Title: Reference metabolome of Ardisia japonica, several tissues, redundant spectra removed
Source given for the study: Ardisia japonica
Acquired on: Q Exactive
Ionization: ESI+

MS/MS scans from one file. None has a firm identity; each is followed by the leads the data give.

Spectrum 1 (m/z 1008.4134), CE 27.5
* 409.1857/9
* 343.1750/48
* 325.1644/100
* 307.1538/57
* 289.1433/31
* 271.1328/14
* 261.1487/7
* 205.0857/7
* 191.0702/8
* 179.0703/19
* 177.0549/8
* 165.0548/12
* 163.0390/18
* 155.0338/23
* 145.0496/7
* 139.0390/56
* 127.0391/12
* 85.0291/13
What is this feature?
Low-mass fragments fit 155.0338 C7H7O4+, 145.0496 C6H9O4+, 139.0390 C7H7O3+, 127.0391 C6H7O3+.

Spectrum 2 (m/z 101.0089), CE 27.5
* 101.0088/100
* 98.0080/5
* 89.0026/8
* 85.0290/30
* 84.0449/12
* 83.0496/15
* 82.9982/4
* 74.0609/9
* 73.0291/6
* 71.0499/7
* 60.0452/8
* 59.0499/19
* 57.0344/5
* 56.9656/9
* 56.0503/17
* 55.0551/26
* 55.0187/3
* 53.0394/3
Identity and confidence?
Precursor loses H2O to 82.9982.

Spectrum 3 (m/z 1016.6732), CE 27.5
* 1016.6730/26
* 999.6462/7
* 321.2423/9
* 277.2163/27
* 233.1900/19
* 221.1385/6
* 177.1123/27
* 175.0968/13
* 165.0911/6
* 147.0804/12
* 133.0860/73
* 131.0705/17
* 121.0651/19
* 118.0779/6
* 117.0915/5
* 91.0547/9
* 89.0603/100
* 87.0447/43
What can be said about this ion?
Assigned ions: 133.0860 C6H13O3+, 89.0603 C4H9O2+. Ion C50H98NO19+, likely [M+NH4]+ of C50H94O19; structure open.
Possible structures for C50H94O19 [M+NH4]+ (probability): CC(C)(C)CC(C)(C)c1ccc(OCCOCCOCCOCCOCCOCCOCCOCCOCCOCCOCCOCCOCCOCCOCCOCCOCCOCCO)cc1 0.48; CCCCCCCCc1ccc(OCCOCCOCCOCCOCCOCCOCCOCCOCCOCCOCCOCCOCCOCCOCCOCCOCCOCCO)cc1 0.21; something else 0.31

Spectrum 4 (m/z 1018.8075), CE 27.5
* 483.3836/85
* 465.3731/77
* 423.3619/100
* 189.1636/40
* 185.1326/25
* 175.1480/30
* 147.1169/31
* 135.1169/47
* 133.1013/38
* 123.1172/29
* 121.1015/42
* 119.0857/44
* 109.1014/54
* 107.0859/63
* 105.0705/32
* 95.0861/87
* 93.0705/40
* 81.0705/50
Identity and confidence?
Low-mass fragments fit 147.1169 C11H15+, 135.1169 C10H15+, 133.1013 C10H13+, 121.1015 C9H13+, 119.0857 C9H11+, 109.1014 C8H13+, 107.0859 C8H11+, 95.0861 C7H11+.

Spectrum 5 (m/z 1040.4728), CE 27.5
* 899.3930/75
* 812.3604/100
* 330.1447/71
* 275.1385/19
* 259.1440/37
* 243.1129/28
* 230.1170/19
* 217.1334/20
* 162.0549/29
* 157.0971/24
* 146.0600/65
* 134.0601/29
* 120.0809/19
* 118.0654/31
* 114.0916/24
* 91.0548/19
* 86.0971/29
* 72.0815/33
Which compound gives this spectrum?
Low-mass fragments fit 157.0971 C7H13N2O2+, 120.0809 C8H10N+, 118.0654 C8H8N+, 114.0916 C6H12NO+, 91.0548 C7H7+.

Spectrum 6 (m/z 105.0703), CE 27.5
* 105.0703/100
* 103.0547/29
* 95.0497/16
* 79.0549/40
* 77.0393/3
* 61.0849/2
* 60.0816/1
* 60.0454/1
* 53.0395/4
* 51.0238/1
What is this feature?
Assigned ions: 79.0549 C6H7+, 77.0393 C6H5+, 53.0395 C4H5+. The ion is C8H9+.

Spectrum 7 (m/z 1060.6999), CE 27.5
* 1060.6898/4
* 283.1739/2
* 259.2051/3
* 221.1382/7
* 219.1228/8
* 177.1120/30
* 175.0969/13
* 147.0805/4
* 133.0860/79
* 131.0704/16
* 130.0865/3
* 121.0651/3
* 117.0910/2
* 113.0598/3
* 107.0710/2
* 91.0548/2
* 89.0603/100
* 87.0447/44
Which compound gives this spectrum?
Tentatively CC(C)(C)CC(C)(C)c1ccc(OCCOCCOCCOCCOCCOCCOCCOCCOCCOCCOCCOCCOCCOCCOCCOCCOCCOCCOCCO)cc1 (C52H98O20, [M+NH4]+).
Possible structures for C52H98O20 [M+NH4]+ (probability): CC(C)(C)CC(C)(C)c1ccc(OCCOCCOCCOCCOCCOCCOCCOCCOCCOCCOCCOCCOCCOCCOCCOCCOCCOCCOCCO)cc1 0.51; CCCCCCCCc1ccc(OCCOCCOCCOCCOCCOCCOCCOCCOCCOCCOCCOCCOCCOCCOCCOCCOCCOCCOCCO)cc1 0.11; something else 0.38

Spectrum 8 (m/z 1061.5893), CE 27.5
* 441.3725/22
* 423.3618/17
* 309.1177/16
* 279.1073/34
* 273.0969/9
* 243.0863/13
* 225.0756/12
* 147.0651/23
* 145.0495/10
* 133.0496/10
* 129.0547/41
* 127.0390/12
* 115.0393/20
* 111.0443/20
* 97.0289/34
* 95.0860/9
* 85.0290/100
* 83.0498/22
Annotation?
Tentatively Ardisia saponin, CC1OC(OC2C(OC3COC(OC4CCC5(C)C(CCC6(C)C5CC=C5C7CC(C)(C)CCC7(CO)C(O)CC56C)C4(C)C)C(OC4OC(CO)C(O)C(O)C4O)C3O)OC(CO)C(O)C2O)C(O)C(O)C1O or a related isomer (C53H88O21, [M+H]+).

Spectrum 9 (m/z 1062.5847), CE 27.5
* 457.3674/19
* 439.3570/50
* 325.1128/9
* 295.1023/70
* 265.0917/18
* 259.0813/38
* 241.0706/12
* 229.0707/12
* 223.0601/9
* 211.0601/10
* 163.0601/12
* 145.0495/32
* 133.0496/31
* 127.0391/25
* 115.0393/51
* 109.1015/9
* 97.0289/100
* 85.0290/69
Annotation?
Tentatively CC1(C)CCC2(C(=O)O)CCC3(C)C(=CCC4C5(C)CCC(OC6OC(COC7OCC(O)C(O)C7OC7OC(CO)C(O)C(O)C7O)C(O)C(O)C6OC6OCC(O)C(O)C6O)C(C)(C)C5CCC43C)C2C1 or a related isomer (C52H84O21, [M+NH4]+).

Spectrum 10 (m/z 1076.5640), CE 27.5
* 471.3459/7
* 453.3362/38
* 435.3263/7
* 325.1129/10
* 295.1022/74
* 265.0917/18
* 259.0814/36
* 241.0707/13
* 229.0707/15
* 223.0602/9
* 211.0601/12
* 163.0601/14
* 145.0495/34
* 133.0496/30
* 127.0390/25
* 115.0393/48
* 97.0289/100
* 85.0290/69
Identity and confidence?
Tentatively CC12CCC3(COC1=O)C(O)CC1(C)C(=CCC4C5(C)CCC(OC6OCC(OC7OC(CO)C(O)C(O)C7OC7OCC(O)C(O)C7O)C(O)C6OC6OC(CO)C(O)C(O)C6O)C(C)(C)C5CCC41C)C3C2 or a related isomer (C52H82O22, [M+NH4]+).

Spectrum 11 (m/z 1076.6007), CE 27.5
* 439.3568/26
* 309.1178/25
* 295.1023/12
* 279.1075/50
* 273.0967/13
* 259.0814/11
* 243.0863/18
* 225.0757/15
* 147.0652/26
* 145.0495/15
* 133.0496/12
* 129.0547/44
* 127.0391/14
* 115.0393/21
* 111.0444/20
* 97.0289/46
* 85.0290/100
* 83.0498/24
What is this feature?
Tentatively CC1OC(OC2C(OC3C(OC4CCC5(C)C(CCC6(C)C5CC=C5C7CC(C)(C)CCC7(C(=O)OC7OC(CO)C(O)C(O)C7O)CCC56C)C4(C)C)OCC(O)C3O)OC(CO)C(O)C2O)C(O)C(O)C1O or a related isomer (C53H86O21, [M+NH4]+). Class: Prenol lipids.

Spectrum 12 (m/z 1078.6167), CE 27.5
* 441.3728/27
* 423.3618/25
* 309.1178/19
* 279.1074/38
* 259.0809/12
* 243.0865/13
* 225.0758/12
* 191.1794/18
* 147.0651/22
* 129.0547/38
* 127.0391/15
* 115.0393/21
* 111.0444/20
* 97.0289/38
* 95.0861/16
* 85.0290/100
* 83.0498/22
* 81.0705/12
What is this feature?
Tentatively CC1OC(OC2C(OC3COC(OC4CCC5(C)C(CCC6(C)C5CCC57OCC8(CCC(C)(C)CC85)C(O)CC67C)C4(C)C)C(OC4OC(CO)C(O)C(O)C4O)C3O)OC(CO)C(O)C2O)C(O)C(O)C1O or a related isomer (C53H88O21, [M+NH4]+).

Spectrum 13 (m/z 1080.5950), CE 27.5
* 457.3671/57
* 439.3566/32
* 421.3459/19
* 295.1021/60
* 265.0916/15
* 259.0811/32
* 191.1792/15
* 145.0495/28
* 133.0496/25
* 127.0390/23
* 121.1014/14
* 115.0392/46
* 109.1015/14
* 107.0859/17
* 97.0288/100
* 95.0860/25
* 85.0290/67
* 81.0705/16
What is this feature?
Tentatively Ardisicrenoside B, CC1(CO)CCC23COC4(CCC5C6(C)CCC(OC7OCC(OC8OC(CO)C(O)C(O)C8OC8OCC(O)C(O)C8O)C(O)C7OC7OC(CO)C(O)C(O)C7O)C(C)(C)C6CCC5(C)C4(C)CC2O)C3C1 or a related isomer (C52H86O22, [M+NH4]+).
Possible structures for C52H86O22 [M+NH4]+ (probability): desglucoanagalloside B, CC1(C)CCC23COC4(CCC5C6(C)CCC(OC7OCC(OC8OC(CO)C(O)C(O)C8OC8OCC(O)C(O)C8O)C(O)C7OC7OC(CO)C(O)C(O)C7O)C(C)(CO)C6CCC5(C)C4(C)CC2O)C3C1 0.07; Ardisicrenoside B, CC1(CO)CCC23COC4(CCC5C6(C)CCC(OC7OCC(OC8OC(CO)C(O)C(O)C8OC8OCC(O)C(O)C8O)C(O)C7OC7OC(CO)C(O)C(O)C7O)C(C)(C)C6CCC5(C)C4(C)CC2O)C3C1 0.05; something else 0.88

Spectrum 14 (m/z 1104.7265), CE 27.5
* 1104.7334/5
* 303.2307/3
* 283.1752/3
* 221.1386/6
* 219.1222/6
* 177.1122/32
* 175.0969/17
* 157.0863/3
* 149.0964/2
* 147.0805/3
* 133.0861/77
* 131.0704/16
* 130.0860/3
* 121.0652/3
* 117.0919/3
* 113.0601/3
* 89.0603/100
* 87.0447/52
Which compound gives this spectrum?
Fragments: 133.0861 C6H13O3+, 89.0603 C4H9O2+. Tentatively CC(C)(C)CC(C)(C)c1ccc(OCCOCCOCCOCCOCCOCCOCCOCCOCCOCCOCCOCCOCCOCCOCCOCCOCCOCCOCCOCCO)cc1 (C54H102O21, [M+NH4]+).
Possible structures for C54H102O21 [M+NH4]+ (probability): CC(C)(C)CC(C)(C)c1ccc(OCCOCCOCCOCCOCCOCCOCCOCCOCCOCCOCCOCCOCCOCCOCCOCCOCCOCCOCCOCCO)cc1 0.51; CCCCCCCCc1ccc(OCCOCCOCCOCCOCCOCCOCCOCCOCCOCCOCCOCCOCCOCCOCCOCCOCCOCCOCCOCCO)cc1 0.06; something else 0.43

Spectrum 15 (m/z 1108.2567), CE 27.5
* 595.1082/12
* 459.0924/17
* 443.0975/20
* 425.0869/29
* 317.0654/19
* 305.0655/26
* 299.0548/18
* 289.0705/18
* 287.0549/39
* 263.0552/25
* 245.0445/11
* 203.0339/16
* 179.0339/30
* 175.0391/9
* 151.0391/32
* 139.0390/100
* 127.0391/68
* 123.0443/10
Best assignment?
Low-mass fragments fit 139.0390 C7H7O3+, 127.0391 C6H7O3+, 123.0443 C7H7O2+.
